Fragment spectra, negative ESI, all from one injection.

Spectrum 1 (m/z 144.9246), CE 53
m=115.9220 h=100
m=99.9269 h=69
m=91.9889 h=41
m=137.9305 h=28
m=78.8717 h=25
Likely inorganic or metal-containing ion. The spectrum may be mixed. RT 1912 s.

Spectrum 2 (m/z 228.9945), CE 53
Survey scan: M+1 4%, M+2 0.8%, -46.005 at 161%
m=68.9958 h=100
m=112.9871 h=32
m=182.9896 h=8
Tentative composition C4H3F6O4-. RT 1914 s.
Fragment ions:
182.9896 C3HF6O2- loss of CH2O2
68.9958 CF3-

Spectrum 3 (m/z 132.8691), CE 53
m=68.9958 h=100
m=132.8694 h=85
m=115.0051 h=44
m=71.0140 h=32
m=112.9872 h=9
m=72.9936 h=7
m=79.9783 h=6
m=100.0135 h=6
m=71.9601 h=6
Not annotated. The spectrum may be mixed. RT 1918 s.

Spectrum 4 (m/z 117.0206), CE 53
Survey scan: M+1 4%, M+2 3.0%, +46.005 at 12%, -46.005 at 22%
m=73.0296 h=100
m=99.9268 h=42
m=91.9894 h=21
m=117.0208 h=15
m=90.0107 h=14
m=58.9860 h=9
Likely inorganic or metal-containing ion. A better scan would help confirm this. RT 1921 s.

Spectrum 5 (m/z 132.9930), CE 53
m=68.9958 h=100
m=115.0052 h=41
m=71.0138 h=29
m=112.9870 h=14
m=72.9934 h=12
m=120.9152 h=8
Fragments with one fitting formula: 71.0138 C3H3O2-. The spectrum may be mixed. RT 1924 s.

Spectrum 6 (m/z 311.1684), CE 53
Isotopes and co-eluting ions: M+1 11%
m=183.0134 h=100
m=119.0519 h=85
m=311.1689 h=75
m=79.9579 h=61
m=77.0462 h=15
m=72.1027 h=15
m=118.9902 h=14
Ion C17H27O3S-, likely [M-H]- of C17H28O3S; structure open. RT 1925 s.

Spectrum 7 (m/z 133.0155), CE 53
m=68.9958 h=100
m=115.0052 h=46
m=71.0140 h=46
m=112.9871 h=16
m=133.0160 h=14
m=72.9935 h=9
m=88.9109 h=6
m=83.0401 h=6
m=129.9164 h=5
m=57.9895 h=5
Tentative composition C5HN4O-. A better scan would help confirm this. The spectrum may be mixed. RT 1928 s.

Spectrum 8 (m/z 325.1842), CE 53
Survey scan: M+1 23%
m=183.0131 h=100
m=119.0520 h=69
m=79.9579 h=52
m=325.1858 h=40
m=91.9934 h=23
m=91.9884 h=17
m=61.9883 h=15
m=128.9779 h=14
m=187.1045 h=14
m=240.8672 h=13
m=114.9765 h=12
Ion formula C18H29O3S-; adduct and structure open. A better scan would help confirm this. RT 1928 s.
Fragment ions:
325.1858 C18H29O3S- precursor
183.0131 C8H7O3S-

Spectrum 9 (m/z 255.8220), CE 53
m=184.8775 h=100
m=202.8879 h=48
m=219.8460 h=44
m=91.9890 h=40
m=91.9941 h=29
Likely inorganic or metal-containing ion. RT 1928 s.

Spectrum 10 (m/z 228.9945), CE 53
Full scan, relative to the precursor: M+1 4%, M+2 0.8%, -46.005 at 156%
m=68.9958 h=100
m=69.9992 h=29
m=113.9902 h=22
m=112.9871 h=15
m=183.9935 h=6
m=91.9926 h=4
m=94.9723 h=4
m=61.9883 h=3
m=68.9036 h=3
Ion formula C4H3F6O4-; adduct and structure open. A better scan would help confirm this. RT 1931 s.
Fragment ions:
68.9958 CF3-

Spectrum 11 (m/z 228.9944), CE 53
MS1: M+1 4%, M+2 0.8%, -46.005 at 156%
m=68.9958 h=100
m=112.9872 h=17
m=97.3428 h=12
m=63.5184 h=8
Ion formula C4H3F6O4-; adduct and structure open. A better scan would help confirm this. RT 1931 s.
Fragment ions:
68.9958 CF3-

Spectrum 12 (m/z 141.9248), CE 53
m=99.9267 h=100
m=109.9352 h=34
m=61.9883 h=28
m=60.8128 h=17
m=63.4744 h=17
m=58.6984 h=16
Likely inorganic or metal-containing ion. A better scan would help confirm this. RT 1931 s.

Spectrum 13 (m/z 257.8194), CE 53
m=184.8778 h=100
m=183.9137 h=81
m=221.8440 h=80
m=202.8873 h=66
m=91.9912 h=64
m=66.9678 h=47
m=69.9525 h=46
Likely inorganic or metal-containing ion. RT 1934 s.

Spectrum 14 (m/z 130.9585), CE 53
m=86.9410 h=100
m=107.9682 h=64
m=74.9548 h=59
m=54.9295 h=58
Likely inorganic or metal-containing ion. The spectrum may be mixed. RT 1935 s.

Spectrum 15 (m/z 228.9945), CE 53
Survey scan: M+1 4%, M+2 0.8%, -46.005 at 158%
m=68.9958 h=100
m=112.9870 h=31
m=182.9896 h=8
Tentative composition C4H3F6O4-. RT 1937 s.
Fragment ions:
182.9896 C3HF6O2- loss of CH2O2
68.9958 CF3-

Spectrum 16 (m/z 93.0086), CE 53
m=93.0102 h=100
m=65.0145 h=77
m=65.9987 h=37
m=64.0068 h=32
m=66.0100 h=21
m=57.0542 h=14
Neutral losses: HCN to 65.9987, CO to 65.0145. RT 1937 s.

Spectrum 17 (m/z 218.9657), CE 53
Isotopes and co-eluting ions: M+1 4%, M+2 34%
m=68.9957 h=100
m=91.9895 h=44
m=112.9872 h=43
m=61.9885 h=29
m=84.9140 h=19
Tentative composition C3H2ClF6O2-. A better scan would help confirm this. Some main peaks are unassigned, so the spectrum may be mixed. RT 1938 s.

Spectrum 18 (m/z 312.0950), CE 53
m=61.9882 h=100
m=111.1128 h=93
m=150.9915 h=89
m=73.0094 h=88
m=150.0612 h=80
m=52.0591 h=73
Tentative composition C11H14N5O6-. A better scan would help confirm this. RT 1938 s.

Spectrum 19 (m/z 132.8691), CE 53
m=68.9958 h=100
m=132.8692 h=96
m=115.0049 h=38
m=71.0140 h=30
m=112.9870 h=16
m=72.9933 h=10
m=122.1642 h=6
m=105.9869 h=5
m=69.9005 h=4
Unassigned. The spectrum may be mixed. RT 1944 s.

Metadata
Organism: Mus musculus
Mass spectrometer: Thermo Q Exactive Orbitrap
Time: 4 h after injection
Material: duodenum intestinal content
Treatment: vehicle (saline)
Sample metadata: treatment group: Vehicle; chromatography: HILIC; Merck SeQuant ZIC-HILIC (150 x 2.1 mm, 5 µm); sample source: Intestinal content
Title: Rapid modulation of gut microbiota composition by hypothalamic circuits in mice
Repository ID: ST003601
